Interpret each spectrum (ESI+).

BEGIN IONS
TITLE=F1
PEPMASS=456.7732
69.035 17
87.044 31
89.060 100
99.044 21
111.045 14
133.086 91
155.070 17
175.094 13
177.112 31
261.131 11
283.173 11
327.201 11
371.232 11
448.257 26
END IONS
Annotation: By mass alone: 89.060 C4H9O2+, 87.044 C4H7O2+, 69.035 C4H5O+. Possible markers: 89.060 (polyethylene glycol unit). Retention 172 s.

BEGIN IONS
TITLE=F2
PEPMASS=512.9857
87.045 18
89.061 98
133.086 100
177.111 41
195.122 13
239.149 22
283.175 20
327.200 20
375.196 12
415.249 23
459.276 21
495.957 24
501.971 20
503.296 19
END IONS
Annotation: By mass alone: 89.061 C4H9O2+, 87.045 C4H7O2+. Possible markers: 89.061 (polyethylene glycol unit). Retention 174 s.

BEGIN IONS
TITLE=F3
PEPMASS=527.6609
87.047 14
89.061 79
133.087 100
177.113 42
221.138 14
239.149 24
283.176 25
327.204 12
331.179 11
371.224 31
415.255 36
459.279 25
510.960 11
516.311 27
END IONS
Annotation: By mass alone: 89.061 C4H9O2+. Possible markers: 89.061 (polyethylene glycol unit). Retention 174 s.

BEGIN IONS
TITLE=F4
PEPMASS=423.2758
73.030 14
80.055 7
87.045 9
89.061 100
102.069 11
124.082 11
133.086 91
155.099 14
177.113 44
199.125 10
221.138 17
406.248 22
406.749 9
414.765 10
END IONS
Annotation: By mass alone: 89.061 C4H9O2+, 87.045 C4H7O2+. Possible markers: 89.061 (polyethylene glycol unit). Retention 172 s.

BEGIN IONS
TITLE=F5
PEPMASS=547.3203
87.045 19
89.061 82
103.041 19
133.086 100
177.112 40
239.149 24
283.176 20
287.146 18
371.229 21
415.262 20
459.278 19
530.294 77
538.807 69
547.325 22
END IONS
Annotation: By mass alone: 89.061 C4H9O2+, 87.045 C4H7O2+. Possible markers: 89.061 (polyethylene glycol unit). Retention 171 s.

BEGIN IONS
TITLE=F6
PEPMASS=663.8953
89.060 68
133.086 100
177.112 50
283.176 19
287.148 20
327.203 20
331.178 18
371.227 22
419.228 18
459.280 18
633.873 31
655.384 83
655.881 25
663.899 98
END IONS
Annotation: By mass alone: 89.060 C4H9O2+. Possible markers: 89.060 (polyethylene glycol unit). Retention 180 s.

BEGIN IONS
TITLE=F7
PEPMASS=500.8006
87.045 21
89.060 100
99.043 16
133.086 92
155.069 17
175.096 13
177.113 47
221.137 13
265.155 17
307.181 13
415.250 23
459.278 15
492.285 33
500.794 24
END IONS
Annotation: By mass alone: 89.060 C4H9O2+, 87.045 C4H7O2+. Possible markers: 89.060 (polyethylene glycol unit). Retention 178 s.

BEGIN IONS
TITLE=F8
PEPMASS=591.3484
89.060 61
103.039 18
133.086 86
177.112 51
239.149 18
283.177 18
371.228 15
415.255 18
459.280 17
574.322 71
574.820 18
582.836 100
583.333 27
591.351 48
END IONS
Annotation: By mass alone: 103.039 C4H7O3+, 89.060 C4H9O2+. Possible markers: 89.060 (polyethylene glycol unit). Retention 177 s.

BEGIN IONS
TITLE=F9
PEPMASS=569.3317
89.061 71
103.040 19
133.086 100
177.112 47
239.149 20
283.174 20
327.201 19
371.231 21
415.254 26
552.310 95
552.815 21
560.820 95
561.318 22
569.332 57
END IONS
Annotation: Losses from the precursor: NH3 to 552.310. By mass alone: 89.061 C4H9O2+. Possible markers: 89.061 (polyethylene glycol unit). Retention 174 s.

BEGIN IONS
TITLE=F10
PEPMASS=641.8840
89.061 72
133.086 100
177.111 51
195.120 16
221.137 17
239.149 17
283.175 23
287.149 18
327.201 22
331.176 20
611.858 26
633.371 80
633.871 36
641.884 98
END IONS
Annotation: By mass alone: 89.061 C4H9O2+. Possible markers: 89.061 (polyethylene glycol unit). Retention 178 s.

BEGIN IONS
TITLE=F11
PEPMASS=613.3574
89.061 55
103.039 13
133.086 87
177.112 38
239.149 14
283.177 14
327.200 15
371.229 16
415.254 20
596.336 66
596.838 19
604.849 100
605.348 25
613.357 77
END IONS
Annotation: Losses from the precursor: NH3 to 596.336. By mass alone: 103.039 C4H7O3+, 89.061 C4H9O2+. Possible markers: 89.061 (polyethylene glycol unit). Retention 174 s.

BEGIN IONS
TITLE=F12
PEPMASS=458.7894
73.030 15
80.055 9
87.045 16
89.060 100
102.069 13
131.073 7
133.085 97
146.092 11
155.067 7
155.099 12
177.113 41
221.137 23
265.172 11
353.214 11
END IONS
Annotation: By mass alone: 146.092 C5H12N3O2+, 89.060 C4H9O2+, 87.045 C4H7O2+, 73.030 C3H5O2+. Possible markers: 89.060 (polyethylene glycol unit). Retention 178 s.

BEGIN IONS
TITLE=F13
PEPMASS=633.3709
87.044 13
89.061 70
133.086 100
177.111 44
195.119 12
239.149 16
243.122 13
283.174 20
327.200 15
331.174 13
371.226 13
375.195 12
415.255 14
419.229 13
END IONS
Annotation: By mass alone: 89.061 C4H9O2+, 87.044 C4H7O2+. Possible markers: 89.061 (polyethylene glycol unit). Retention 178 s.

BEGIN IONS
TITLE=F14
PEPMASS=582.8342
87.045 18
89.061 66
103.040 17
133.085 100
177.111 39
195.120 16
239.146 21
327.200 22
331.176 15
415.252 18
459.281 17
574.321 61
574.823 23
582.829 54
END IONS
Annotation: By mass alone: 103.040 C4H7O3+, 89.061 C4H9O2+, 87.045 C4H7O2+. Possible markers: 89.061 (polyethylene glycol unit). Retention 176 s.

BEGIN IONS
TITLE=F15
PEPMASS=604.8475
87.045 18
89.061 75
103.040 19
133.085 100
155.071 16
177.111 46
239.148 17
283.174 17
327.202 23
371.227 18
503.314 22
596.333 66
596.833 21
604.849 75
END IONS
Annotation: By mass alone: 89.061 C4H9O2+, 87.045 C4H7O2+. Possible markers: 89.061 (polyethylene glycol unit). Retention 179 s.

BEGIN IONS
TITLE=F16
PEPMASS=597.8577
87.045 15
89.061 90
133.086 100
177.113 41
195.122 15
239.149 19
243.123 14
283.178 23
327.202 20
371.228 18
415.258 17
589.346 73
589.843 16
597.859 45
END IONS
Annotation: By mass alone: 89.061 C4H9O2+, 87.045 C4H7O2+. Possible markers: 89.061 (polyethylene glycol unit). Retention 177 s.

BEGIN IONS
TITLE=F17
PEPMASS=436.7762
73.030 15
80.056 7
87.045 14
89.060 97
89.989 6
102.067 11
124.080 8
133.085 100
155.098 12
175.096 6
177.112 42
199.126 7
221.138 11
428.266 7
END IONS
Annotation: By mass alone: 89.060 C4H9O2+, 87.045 C4H7O2+. Possible markers: 89.060 (polyethylene glycol unit). Retention 175 s.

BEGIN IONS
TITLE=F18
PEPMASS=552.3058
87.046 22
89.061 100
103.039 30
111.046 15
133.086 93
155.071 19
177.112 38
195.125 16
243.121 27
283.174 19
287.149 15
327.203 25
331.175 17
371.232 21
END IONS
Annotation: By mass alone: 111.046 C6H7O2+, 103.039 C4H7O3+, 89.061 C4H9O2+, 87.046 C4H7O2+. Possible markers: 89.061 (polyethylene glycol unit). Retention 173 s.

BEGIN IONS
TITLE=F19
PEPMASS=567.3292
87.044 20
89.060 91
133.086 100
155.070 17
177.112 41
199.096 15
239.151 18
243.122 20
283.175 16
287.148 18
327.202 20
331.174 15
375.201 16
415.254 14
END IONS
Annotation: By mass alone: 89.060 C4H9O2+, 87.044 C4H7O2+. Possible markers: 89.060 (polyethylene glycol unit). Retention 173 s.

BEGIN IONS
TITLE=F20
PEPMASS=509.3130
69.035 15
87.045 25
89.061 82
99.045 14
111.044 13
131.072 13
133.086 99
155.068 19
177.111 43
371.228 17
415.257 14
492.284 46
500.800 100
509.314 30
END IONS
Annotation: By mass alone: 89.061 C4H9O2+, 87.045 C4H7O2+, 69.035 C4H5O+. Possible markers: 89.061 (polyethylene glycol unit). Retention 178 s.

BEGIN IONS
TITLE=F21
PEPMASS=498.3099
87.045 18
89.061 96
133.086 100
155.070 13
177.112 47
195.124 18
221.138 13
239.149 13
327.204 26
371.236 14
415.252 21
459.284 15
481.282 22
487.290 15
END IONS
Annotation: By mass alone: 89.061 C4H9O2+, 87.045 C4H7O2+. Possible markers: 89.061 (polyethylene glycol unit). Retention 174 s.

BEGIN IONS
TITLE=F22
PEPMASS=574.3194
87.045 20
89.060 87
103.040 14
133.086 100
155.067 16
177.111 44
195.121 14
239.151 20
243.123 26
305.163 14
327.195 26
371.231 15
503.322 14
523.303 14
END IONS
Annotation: By mass alone: 103.040 C4H7O3+, 89.060 C4H9O2+, 87.045 C4H7O2+. Possible markers: 89.060 (polyethylene glycol unit). Retention 173 s.

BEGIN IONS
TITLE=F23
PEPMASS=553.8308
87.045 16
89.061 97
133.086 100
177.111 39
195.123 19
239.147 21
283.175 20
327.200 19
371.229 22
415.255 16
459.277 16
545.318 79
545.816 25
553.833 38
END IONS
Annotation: By mass alone: 89.061 C4H9O2+, 87.045 C4H7O2+. Possible markers: 89.061 (polyethylene glycol unit). Retention 172 s.

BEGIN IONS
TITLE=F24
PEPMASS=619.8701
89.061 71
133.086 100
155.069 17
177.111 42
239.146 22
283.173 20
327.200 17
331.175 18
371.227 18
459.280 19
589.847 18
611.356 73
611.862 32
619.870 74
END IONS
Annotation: By mass alone: 89.061 C4H9O2+. Possible markers: 89.061 (polyethylene glycol unit). Retention 175 s.

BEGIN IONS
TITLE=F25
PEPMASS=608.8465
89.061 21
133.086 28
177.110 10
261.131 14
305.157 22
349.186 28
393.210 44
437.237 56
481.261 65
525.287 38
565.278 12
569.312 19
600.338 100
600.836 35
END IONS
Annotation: By mass alone: 89.061 C4H9O2+. Possible markers: 89.061 (polyethylene glycol unit). Retention 173 s.

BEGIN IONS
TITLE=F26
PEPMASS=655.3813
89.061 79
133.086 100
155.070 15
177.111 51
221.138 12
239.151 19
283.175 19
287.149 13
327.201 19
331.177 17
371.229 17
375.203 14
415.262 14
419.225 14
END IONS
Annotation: By mass alone: 89.061 C4H9O2+. Possible markers: 89.061 (polyethylene glycol unit). Retention 180 s.

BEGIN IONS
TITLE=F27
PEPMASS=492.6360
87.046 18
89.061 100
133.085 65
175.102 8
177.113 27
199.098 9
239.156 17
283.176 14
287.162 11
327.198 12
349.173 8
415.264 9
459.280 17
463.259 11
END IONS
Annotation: By mass alone: 89.061 C4H9O2+. Possible markers: 89.061 (polyethylene glycol unit). Retention 173 s.

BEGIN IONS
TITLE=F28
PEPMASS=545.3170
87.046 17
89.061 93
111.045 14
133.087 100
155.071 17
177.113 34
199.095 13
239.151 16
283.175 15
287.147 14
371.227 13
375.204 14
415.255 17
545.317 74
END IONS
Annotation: By mass alone: 89.061 C4H9O2+. Possible markers: 89.061 (polyethylene glycol unit). Retention 172 s.

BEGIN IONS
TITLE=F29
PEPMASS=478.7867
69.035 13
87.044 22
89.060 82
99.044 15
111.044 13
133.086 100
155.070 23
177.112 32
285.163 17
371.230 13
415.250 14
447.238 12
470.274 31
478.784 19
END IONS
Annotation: By mass alone: 89.060 C4H9O2+, 87.044 C4H7O2+. Possible markers: 89.060 (polyethylene glycol unit). Retention 175 s.

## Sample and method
Organism or sample type: Homo sapiens
Acquired on: Q-Tof Premier
Study design: Serum metabolomics of human samples analysed by LC-MS on a Q-Tof Premier.
Sample: method: Q-Tof Premier; material: serum
Title: serum metabolomics
